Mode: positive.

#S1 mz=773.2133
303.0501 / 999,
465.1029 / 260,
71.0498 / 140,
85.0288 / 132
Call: C33H41O21+; most likely C33H40O21 as [M+H]+. No structure assigned. Likely class: Flavonoids.
Peak formulas, by exact mass: 465.1029 C21H21O12+; 303.0501 C15H11O7+; 85.0288 C4H5O2+; 71.0498 C4H7O+
Structure candidates for C33H40O21 [M+H]+, most likely first: CC1OC(OC2C(Oc3c(-c4ccc(O)c(O)c4)oc4cc(OC5OC(CO)C(O)C(O)C5O)cc(O)c4c3=O)OC(CO)C(O)C2O)C(O)C(O)C1O 0.08; CC1OC(OCC2OC(Oc3c(-c4ccc(O)cc4)oc4cc(O)c(OC5OC(CO)C(O)C(O)C5O)c(O)c4c3=O)C(O)C(O)C2O)C(O)C(O)C1O 0.04; CC1OC(OCC2OC(Oc3cc(O)c4c(=O)c(OC5OC(CO)C(O)C(O)C5O)c(-c5ccc(O)c(O)c5)oc4c3)C(O)C(O)C2O)C(O)C(O)C1O 0.03; other 0.85

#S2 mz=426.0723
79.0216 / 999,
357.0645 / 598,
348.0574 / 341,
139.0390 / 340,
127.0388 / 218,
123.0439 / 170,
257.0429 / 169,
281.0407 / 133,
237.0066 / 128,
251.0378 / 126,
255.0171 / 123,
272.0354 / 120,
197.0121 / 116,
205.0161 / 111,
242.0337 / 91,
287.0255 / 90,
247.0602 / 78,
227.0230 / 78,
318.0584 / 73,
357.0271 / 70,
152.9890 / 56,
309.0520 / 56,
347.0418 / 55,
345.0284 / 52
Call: Fragments with one fitting formula: 139.0390 C7H7O3+, 127.0388 C6H7O3+, 123.0439 C7H7O2+. No confident formula. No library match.

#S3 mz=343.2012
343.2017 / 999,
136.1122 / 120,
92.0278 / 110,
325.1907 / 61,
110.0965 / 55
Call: C20H27N2O3+; most likely C20H26N2O3 as [M+H]+. No structure assigned.
Peak formulas, by exact mass: 343.2017 precursor; 325.1907 C20H25N2O2+ (loss of H2O); 136.1122 C9H14N+; 110.0965 C7H12N+
Structure candidates for C20H26N2O3 [M+H]+, most likely first: CCC1C2CCN(C1O)C1Cc3c([nH]c4c(O)c(OC)ccc34)CC21 (in silico) 0.06; COc1ccc2c(c1)C1(O)CCN3CC4CC(C1=N2)C3C(C(C)O)C4 0.05; CCC12CCN(CC1)C(C(O)c1c(O)cnc3ccc(OC)cc13)C2 0.04; other 0.85

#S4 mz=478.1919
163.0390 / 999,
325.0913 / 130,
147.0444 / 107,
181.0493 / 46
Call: [M+NH4]+ of C20H28O12; a weak lead is CC(O)(CO)C(O)COC1OC(COC(=O)C=Cc2ccc(O)c(O)c2)C(O)C(O)C1O or something close to it.
Peak formulas, by exact mass: 181.0493 C9H9O4+; 163.0390 C9H7O3+; 147.0444 C9H7O2+
Structure candidates for C20H28O12 [M+NH4]+, most likely first: CC(O)(CO)C(O)COC1OC(COC(=O)C=Cc2ccc(O)c(O)c2)C(O)C(O)C1O 0.37; other 0.63

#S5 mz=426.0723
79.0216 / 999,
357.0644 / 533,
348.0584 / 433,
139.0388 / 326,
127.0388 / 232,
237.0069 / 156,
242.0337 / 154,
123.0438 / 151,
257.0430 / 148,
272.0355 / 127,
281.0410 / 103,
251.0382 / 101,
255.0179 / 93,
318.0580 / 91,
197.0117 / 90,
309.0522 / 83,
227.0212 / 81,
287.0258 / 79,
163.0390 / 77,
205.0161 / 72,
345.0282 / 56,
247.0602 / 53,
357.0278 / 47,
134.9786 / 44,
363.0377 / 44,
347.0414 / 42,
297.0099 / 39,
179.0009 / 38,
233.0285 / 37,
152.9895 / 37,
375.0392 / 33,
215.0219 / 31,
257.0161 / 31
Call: Fragments with one fitting formula: 139.0388 C7H7O3+, 127.0388 C6H7O3+, 123.0438 C7H7O2+. No confident formula. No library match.

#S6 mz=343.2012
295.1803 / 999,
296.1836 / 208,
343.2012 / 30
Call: Best ion formula, uncertain: C20H27N2O3+.
Peak formulas, by exact mass: 343.2012 precursor; 295.1803 C19H23N2O+ (loss of CH4O2)

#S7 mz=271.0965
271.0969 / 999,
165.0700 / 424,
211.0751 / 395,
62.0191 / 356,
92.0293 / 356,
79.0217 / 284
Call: The ion is C16H15O4+. May be an in-source fragment.

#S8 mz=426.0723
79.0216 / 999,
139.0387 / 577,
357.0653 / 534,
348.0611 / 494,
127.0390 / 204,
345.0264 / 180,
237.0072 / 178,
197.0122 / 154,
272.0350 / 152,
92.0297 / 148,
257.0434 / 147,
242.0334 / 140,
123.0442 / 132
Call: Fragments with one fitting formula: 139.0387 C7H7O3+, 127.0390 C6H7O3+, 123.0442 C7H7O2+. No confident formula. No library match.
